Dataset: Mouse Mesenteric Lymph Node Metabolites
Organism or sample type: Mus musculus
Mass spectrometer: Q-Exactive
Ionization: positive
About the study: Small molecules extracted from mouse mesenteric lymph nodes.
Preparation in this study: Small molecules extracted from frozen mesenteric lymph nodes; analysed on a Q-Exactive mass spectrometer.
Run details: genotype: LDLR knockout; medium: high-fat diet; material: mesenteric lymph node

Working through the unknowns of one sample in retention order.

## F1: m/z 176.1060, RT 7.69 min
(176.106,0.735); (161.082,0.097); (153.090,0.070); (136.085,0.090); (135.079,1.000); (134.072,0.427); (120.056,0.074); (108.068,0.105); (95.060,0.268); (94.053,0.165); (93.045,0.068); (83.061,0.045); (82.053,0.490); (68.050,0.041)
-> Best ion formula, uncertain: C11H14NO+. The call may need more than this one scan.

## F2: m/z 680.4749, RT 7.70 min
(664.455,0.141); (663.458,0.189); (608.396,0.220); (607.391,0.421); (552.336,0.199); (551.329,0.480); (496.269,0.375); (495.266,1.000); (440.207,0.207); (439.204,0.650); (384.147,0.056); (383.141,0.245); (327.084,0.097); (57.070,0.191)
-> [M+NH4]+ of C42H63O4P, probably Tris(2,4-di-tert-butylphenyl)phosphate, CC(C)(C)c1ccc(OP(=O)(Oc2ccc(C(C)(C)C)cc2C(C)(C)C)Oc2ccc(C(C)(C)C)cc2C(C)(C)C)c(C(C)(C)C)c1. Class: Organic phosphoric acids and derivatives.
Possible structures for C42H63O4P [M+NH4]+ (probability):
Tris(2,4-di-tert-butylphenyl)phosphate, CC(C)(C)c1ccc(OP(=O)(Oc2ccc(C(C)(C)C)cc2C(C)(C)C)Oc2ccc(C(C)(C)C)cc2C(C)(C)C)c(C(C)(C)C)c1, p=0.86
none of these, p=0.14
Assigned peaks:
57.070 C4H9+
383.141 C22H24O4P+
439.204 C26H32O4P+
495.266 C30H40O4P+
551.329 C34H48O4P+
552.336 C34H49O4P+•
607.391 C38H56O4P+ (loss of C4H11N)
608.396 C38H57O4P+•
663.458 C42H64O4P+ (loss of NH3)

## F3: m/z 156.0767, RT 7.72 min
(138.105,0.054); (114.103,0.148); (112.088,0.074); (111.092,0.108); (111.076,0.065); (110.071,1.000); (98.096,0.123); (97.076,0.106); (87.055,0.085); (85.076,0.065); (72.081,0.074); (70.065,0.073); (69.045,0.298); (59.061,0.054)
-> Tentatively histidine, NC(Cc1c[nH]cn1)C(=O)O (C6H9N3O2, [M+H]+).
Possible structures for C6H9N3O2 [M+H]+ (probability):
histidine, NC(Cc1c[nH]cn1)C(=O)O, p=0.63
none of these, p=0.37
Assigned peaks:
59.061 C2H7N2+ (loss of C4H3NO2)
69.045 C3H5N2+ (loss of C3H5NO2)
70.065 C4H8N+ (loss of C2H2N2O2)
72.081 C4H10N+ (loss of C2N2O2)
85.076 C4H9N2+ (loss of C2HNO2)
87.055 C3H7N2O+ (loss of C3H3NO)
97.076 C5H9N2+ (loss of CHNO2)
110.071 C5H8N3+ (loss of CH2O2)

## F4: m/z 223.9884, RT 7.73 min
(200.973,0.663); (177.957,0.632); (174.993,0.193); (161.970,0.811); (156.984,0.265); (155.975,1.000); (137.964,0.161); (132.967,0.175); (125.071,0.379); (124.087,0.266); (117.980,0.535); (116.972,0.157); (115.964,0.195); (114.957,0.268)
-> Likely inorganic or metal-containing ion. A better scan would help confirm this.

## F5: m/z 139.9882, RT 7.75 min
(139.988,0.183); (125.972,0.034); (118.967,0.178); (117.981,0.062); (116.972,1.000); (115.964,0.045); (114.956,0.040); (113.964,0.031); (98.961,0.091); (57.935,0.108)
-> Likely inorganic or metal-containing ion.

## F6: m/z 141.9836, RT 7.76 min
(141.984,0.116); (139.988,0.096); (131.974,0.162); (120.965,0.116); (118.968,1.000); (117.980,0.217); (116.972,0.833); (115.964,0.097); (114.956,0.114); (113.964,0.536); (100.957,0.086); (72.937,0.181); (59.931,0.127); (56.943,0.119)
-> Likely inorganic or metal-containing ion. A better scan would help confirm this.

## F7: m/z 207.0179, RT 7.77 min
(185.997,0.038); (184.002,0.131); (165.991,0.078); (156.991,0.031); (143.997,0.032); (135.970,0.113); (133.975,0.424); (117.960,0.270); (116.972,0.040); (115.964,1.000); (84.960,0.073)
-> Likely inorganic or metal-containing ion.

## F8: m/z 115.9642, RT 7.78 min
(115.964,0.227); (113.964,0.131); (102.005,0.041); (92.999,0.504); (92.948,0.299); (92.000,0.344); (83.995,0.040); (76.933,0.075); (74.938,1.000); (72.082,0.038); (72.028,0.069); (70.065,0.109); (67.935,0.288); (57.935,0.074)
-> Reads as nickel adduct ion (NiC2H4NO+). A better scan would help confirm this.

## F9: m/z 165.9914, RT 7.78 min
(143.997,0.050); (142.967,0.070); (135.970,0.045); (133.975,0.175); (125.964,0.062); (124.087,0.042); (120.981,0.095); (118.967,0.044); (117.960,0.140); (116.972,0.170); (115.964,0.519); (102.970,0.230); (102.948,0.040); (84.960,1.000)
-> Likely inorganic or metal-containing ion.

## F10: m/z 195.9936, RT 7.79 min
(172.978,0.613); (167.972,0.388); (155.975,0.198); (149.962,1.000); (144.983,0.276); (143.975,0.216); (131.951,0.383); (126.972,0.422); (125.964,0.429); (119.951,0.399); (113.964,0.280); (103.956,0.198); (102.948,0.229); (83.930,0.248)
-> Likely inorganic or metal-containing ion.

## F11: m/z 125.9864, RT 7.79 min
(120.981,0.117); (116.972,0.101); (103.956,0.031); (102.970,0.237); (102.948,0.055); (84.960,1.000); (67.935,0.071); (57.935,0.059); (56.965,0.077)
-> Likely inorganic or metal-containing ion.

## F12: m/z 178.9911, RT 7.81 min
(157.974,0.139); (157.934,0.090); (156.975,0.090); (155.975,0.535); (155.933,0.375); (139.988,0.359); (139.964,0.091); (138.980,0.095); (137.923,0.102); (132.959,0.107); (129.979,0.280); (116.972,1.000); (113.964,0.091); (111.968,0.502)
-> Likely inorganic or metal-containing ion.

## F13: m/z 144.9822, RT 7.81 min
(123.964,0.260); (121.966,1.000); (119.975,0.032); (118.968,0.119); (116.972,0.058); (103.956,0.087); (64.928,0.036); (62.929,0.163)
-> Likely inorganic or metal-containing ion.

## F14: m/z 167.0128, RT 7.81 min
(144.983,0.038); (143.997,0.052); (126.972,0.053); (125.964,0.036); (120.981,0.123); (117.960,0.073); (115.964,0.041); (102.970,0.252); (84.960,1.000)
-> Likely inorganic or metal-containing ion.

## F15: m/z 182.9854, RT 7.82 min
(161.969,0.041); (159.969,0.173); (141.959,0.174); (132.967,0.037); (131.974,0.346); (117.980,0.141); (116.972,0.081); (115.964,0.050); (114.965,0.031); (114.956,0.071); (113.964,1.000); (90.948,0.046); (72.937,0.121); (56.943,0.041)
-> Likely inorganic or metal-containing ion.
